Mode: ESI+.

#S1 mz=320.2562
302.2460 100% C20H32NO+ loss of H2O
246.1837 80% C16H24NO+ loss of C4H10O
320.2568 55% C20H34NO2+ precursor
149.0224 35%
218.1890 15% C15H24N+
167.0329 5%
234.1837 4%
111.1161 3%
Result: C20H34NO2+; most likely C20H33NO2 as [M+H]+. No structure assigned. (p = 0.87). Elutes at 10.0 min.

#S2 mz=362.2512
257.1731 100% C14H25O4+
111.0910 18%
288.2052 16%
169.1213 16% C10H17O2+
81.0695 14% C6H9+
99.0798 10% C6H11O+
109.1005 9% C8H13+
95.0850 8% C7H11+
133.1003 5% C10H13+
107.0848 5% C8H11+
160.1105 4% C11H14N+
123.1159 4% C9H15+
79.0539 4% C6H7+
93.0692 4%
105.0692 4%
83.0852 3%
306.2151 3%
132.0795 3%
121.1002 3%
91.0537 3%
97.0754 3%
129.1014 3%
Result: C18H36NO6+; most likely C18H32O6 as [M+NH4]+. No structure assigned. (p = 0.76). Elutes at 10.3 min.
Possible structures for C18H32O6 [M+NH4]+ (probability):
  0.12 2,2-bis(butanoyloxymethyl)butyl butanoate, CCCC(=O)OCC(CC)(COC(=O)CCC)COC(=O)CCC
  0.88 other

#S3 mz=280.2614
149.0224 100%
150.0257 97%
95.0849 76% C7H11+
81.0695 68% C6H9+
109.1004 52% C8H13+
245.2247 45% C18H29+ loss of H2O + NH3
263.2352 43% C18H31O+ loss of NH3
83.0851 38% C6H11+
280.2620 30% C18H34NO+ precursor
133.1002 27% C10H13+
97.1005 25% C7H13+
123.1159 24% C9H15+
121.1003 23% C9H13+
93.0692 19% C7H9+
147.1158 18% C11H15+
119.0847 18% C9H11+
107.0848 17% C8H11+
161.1313 17%
135.1158 16% C10H15+
149.1315 14% C11H17+
105.0692 13% C8H9+
114.0905 13% C6H12NO+
Result: The ion is C18H34NO+. (p = 0.97). Elutes at 10.3 min.

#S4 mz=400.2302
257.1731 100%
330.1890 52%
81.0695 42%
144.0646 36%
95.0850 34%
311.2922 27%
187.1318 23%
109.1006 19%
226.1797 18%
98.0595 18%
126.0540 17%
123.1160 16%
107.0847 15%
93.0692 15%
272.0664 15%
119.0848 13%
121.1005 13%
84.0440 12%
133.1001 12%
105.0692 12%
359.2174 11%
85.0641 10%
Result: Tentative formulas, best first: C20H34NO7+ (score 0.69, explains 86%). Assuming C20H34NO7+: main product ions: 330.1890 C16H28NO6+, 257.1731 C14H25O4+, 187.1318 C10H19O3+, 133.1001 C10H13+, 123.1160 C9H15+, 121.1005 C9H13+, 119.0848 C9H11+, 109.1006 C8H13+, 107.0847 C8H11+, 105.0692 C8H9+, 95.0850 C7H11+, 93.0692 C7H9+, 85.0641 C5H9O+, 81.0695 C6H9+. Elutes at 10.1 min.

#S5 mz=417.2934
145.0598 100% C5H9N2O3+
305.0978 76%
81.0695 52% C6H9+
301.1393 52%
109.1005 51% C8H13+
95.0849 49% C7H11+
106.0492 46% C3H8NO3+
399.2858 46%
121.1003 44% C9H13+
107.0848 43% C8H11+
157.0825 37%
133.1002 30% C10H13+
312.2514 30% C18H34NO3+
381.2724 28% C21H37N2O4+ loss of 2 H2O
189.0146 27%
159.1157 27% C12H15+
147.1157 26% C11H15+
119.0847 26% C9H11+
145.1002 25% C11H13+
93.0692 25% C7H9+
135.1159 24% C10H15+
83.0850 23% C6H11+
Result: C21H41N2O6+; most likely C21H40N2O6 as [M+H]+. No structure assigned. Class: Carboxylic acids and derivatives. This scan alone may not settle the call. (p = 0.91). Elutes at 10.0 min.
Possible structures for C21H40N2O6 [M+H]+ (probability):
  0.13 CCCCCCCCCCCCCC(O)CC(=O)NCC(=O)NC(CO)C(=O)O (in silico)
  0.05 CC(C)CCCCCCCCCCC(O)CC(=O)NCC(=O)NC(CO)C(=O)O (in silico)
  0.82 other

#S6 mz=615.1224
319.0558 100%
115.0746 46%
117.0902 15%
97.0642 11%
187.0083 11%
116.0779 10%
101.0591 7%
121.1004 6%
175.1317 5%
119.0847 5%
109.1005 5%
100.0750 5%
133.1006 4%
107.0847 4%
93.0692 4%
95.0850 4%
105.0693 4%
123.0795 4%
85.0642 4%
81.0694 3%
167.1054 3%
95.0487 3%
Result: Small ions: 121.1004 C9H13+, 117.0902 C6H13O2+, 115.0746 C6H11O2+, 101.0591 C5H9O2+, 97.0642 C6H9O+. Tentative formulas, best first: C19H27N4O19+ (score 0.18, explains 95%). Elutes at 9.1 min.

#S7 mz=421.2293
421.2293 100% C18H39NaO7P+ precursor
146.9807 33% C2H5NaO4P+
321.1416 31% C12H27NaO6P+
221.0535 12% C6H15NaO5P+
149.0223 7%
203.0428 7% C6H13NaO4P+
109.1004 5% C8H13+
95.0849 4% C7H11+
81.0695 4% C6H9+
107.0848 4% C8H11+
151.0144 4%
121.1004 3% C9H13+
83.0851 3% C6H11+
403.2972 2%
123.1160 2% C9H15+
179.0092 2%
133.1001 2% C10H13+
93.0693 2% C7H9+
127.1109 2% C8H15O+
135.1158 2% C10H15+
105.0693 2% C8H9+
145.1000 2% C11H13+
Result: [M+Na]+ of C18H39O7P, probably Tri(butoxyethyl)phosphate, CCCCOCCOP(=O)(OCCOCCCC)OCCOCCCC. (p = 0.77). Elutes at 10.5 min.
Possible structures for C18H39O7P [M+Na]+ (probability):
  0.77 Tri(butoxyethyl)phosphate, CCCCOCCOP(=O)(OCCOCCCC)OCCOCCCC
  0.06 tris[2-(2-methylpropoxy)ethyl] phosphate, CC(C)COCCOP(=O)(OCCOCC(C)C)OCCOCC(C)C
  0.17 other

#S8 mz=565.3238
547.3138 100% C33H43N2O5+ loss of H2O
463.2562 35% C28H35N2O4+
85.0633 27% C5H9O+
529.3027 19% C33H41N2O4+ loss of 2 H2O
435.2614 9% C27H35N2O3+
437.2766 6% C27H37N2O3+
244.1314 4% C15H18NO2+
503.3241 4% C32H43N2O3+ loss of CH2O3
Result: C33H45N2O6+; most likely C33H44N2O6 as [M+H]+. No structure assigned. (p = 0.74). Elutes at 9.2 min.

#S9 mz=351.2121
351.2122 100% C18H32NaO5+ precursor
149.0224 28%
109.1005 18% C8H13+
95.0849 15% C7H11+
121.1003 15% C9H13+
107.0847 12% C8H11+
81.0695 11% C6H9+
133.1002 9% C10H13+
123.1160 8% C9H15+
119.0848 8% C9H11+
85.1008 8% C6H13+
93.0693 8% C7H9+
135.1161 8% C10H15+
147.1158 8% C11H15+
83.0851 7% C6H11+
123.0796 6% C8H11O+
105.0693 6% C8H9+
159.1156 6% C12H15+
145.1001 6% C11H13+
333.2406 6%
149.1318 5% C11H17+
161.1315 5% C12H17+
Result: Tentative composition C18H32NaO5+. This spectrum alone may not be enough to confirm it. (p = 0.51). Elutes at 10.4 min.

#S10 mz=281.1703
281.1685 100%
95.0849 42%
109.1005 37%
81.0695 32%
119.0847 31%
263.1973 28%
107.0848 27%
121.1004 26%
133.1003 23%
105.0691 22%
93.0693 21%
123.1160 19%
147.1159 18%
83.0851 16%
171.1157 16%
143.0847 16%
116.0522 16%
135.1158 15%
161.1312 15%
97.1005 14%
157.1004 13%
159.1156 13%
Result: Small ions: 123.1160 C9H15+, 109.1005 C8H13+, 97.1005 C7H13+, 95.0849 C7H11+, 83.0851 C6H11+, 81.0695 C6H9+. Tentative formulas, best first: C14H26NaO4+ (score 0.09, explains 90%). Elutes at 9.8 min.

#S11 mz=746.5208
131.0694 100% C6H11O3+
117.0902 18% C6H13O2+
103.0747 13% C5H11O2+
175.1318 7% C9H19O3+
189.1108 5% C9H17O4+
115.0745 4% C6H11O2+
Result: C36H76NO14+; most likely C36H72O14 as [M+NH4]+. No structure assigned. (p = 0.74). Elutes at 9.7 min.
Possible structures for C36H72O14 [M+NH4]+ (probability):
  0.10 CC(O)COC(C)COC(C)COC(C)COC(C)COC(C)COC(C)COC(C)COC(C)COC(C)COC(C)COC(C)C(=O)O (in silico)
  0.05 CC(O)COC(C)COC(C)COC(C)COC(C)COC(C)COC(C)COC(C)COC(C)COC(C)COC(C)COCCC(=O)O
  0.85 other

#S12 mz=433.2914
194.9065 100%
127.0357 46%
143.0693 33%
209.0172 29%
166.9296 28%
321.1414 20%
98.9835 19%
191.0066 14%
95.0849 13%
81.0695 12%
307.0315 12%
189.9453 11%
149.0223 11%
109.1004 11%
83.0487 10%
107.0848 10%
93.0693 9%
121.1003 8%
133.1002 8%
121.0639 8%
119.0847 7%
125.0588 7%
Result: Small ions: 143.0693 C7H11O3+, 133.1002 C10H13+, 125.0588 C7H9O2+, 121.1003 C9H13+, 121.0639 C8H9O+, 119.0847 C9H11+, 109.1004 C8H13+, 107.0848 C8H11+, 95.0849 C7H11+, 93.0693 C7H9+, 83.0487 C5H7O+, 81.0695 C6H9+. Elutes at 10.0 min.

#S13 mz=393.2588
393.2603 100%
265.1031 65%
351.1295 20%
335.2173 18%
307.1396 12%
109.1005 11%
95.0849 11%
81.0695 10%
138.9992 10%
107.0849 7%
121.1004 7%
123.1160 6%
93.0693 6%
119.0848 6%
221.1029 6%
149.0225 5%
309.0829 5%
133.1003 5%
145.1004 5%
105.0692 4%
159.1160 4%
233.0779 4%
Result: Tentative composition C23H37O5+. Elutes at 10.0 min.

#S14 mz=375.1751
375.1743 100% C19H28NaO6+ precursor
263.0511 24% C11H12NaO6+
213.0898 13%
109.1005 12% C8H13+
95.0849 11% C7H11+
107.0848 9% C8H11+
81.0695 8% C6H9+
121.1004 7% C9H13+
93.0693 7% C7H9+
119.0847 6% C9H11+
159.1158 6% C12H15+
133.1004 6% C10H13+
145.1003 5% C11H13+
135.1158 5% C10H15+
115.0358 5% C3H8NaO3+
147.1159 5% C11H15+
105.0692 5% C8H9+
134.9809 4%
123.0797 4% C8H11O+
123.1159 4% C9H15+
85.0644 4% C5H9O+
97.0641 4% C6H9O+
Result: C19H28NaO6+; most likely C19H28O6 as [M+Na]+. No structure assigned. (p = 0.79). Elutes at 9.7 min.

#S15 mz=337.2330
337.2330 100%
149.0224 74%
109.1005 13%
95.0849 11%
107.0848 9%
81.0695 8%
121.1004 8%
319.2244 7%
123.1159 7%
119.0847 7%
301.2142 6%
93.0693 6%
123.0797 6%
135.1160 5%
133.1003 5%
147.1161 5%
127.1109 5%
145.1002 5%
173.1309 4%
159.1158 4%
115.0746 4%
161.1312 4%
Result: Tentative composition C18H34NaO4+. Another ion of the same compound would help confirm this. Elutes at 9.6 min.

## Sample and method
Source given for the study: environmental samples
Mass spectrometer: Q Exactive
Preparation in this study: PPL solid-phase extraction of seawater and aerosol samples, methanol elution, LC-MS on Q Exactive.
This injection: extract: PPL solid-phase extraction, methanol elution; time: bloom 2A
Project: IIN - MART2018 Sea Spray Aerosol
